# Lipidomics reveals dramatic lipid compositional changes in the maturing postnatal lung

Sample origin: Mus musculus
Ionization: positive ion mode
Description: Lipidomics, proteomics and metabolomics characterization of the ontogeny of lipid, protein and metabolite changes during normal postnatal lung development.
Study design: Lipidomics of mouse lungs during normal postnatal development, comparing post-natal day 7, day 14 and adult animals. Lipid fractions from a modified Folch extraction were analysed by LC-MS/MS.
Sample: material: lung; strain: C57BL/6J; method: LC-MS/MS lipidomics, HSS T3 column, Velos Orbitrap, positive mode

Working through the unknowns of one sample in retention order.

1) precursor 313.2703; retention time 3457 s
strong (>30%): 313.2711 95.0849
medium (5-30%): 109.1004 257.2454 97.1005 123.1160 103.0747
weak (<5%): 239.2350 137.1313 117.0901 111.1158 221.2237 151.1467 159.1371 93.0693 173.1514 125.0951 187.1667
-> Probably MG 16:0, C19H38O4, as [M+H-H2O]+. Confidence 0.74.
Peak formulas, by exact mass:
  95.0849: C7H11+
  97.1005: C7H13+
  103.0747: C5H11O2+
  109.1004: C8H13+
  111.1158: C8H15+
  117.0901: C6H13O2+
  123.1160: C9H15+
  137.1313: C10H17+
  151.1467: C11H19+
  159.1371: C9H19O2+
  239.2350: C16H31O+ loss of C3H6O2
  257.2454: C16H33O2+ loss of C3H4O
  313.2711: precursor

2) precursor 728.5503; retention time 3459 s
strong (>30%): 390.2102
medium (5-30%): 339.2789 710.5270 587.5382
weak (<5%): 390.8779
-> Composition C41H79NO7P+; not identified further. A better scan would help confirm this.

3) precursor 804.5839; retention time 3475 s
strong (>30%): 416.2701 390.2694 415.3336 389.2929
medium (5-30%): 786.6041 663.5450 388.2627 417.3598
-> Composition C47H83NO7P+; not identified further. A better scan would help confirm this. Confidence 0.92.
Peak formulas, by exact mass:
  388.2627: C27H34NO+
  415.3336: C31H43+
  663.5450: C41H76O4P+

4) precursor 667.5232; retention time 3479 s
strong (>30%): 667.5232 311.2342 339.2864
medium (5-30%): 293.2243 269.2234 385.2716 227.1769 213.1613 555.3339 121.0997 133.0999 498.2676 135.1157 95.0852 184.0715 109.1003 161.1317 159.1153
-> Ion C43H71O5+, likely [M+H]+ of C43H70O5; structure open. Confidence 0.78.
Peak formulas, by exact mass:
  95.0852: C7H11+
  109.1003: C8H13+
  121.0997: C9H13+
  133.0999: C10H13+
  135.1157: C10H15+
  159.1153: C12H15+
  161.1317: C12H17+
  227.1769: C17H23+
  269.2234: C20H29+
  293.2243: C22H29+
  311.2342: C22H31O+
  339.2864: C21H39O3+
  385.2716: C25H37O3+
  667.5232: precursor

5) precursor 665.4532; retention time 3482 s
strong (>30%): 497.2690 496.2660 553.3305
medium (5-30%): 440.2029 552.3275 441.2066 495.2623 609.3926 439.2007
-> Best ion formula, uncertain: C42H64O4P+. What was isolated is the M+2 isotope of that ion.

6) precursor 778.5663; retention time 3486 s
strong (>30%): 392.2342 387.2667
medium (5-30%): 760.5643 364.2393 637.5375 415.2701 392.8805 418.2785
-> Composition C45H81NO7P+; not identified further. A better scan would help confirm this. Confidence 0.96.
Peak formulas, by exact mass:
  387.2667: C28H35O+

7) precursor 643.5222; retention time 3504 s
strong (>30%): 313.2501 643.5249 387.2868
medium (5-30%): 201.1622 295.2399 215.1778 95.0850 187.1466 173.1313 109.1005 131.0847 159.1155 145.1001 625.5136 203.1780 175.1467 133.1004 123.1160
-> Ion C41H71O5+, likely [M+H]+ of C41H70O5; structure open. Confidence 0.98.
Peak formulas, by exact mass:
  95.0850: C7H11+
  109.1005: C8H13+
  123.1160: C9H15+
  131.0847: C10H11+
  133.1004: C10H13+
  145.1001: C11H13+
  159.1155: C12H15+
  173.1313: C13H17+
  175.1467: C13H19+
  187.1466: C14H19+
  201.1622: C15H21+
  203.1780: C15H23+
  215.1778: C16H23+
  295.2399: C22H31+
  313.2501: C22H33O+
  387.2868: C25H39O3+
  625.5136: C41H69O4+ loss of H2O
  643.5249: precursor

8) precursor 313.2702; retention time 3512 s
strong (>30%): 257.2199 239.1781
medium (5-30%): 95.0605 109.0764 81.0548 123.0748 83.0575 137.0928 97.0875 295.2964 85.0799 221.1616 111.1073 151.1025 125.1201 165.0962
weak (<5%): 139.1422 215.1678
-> Composition C19H37O3+; not identified further. A better scan would help confirm this. Some main peaks are unassigned, so the spectrum may be mixed.
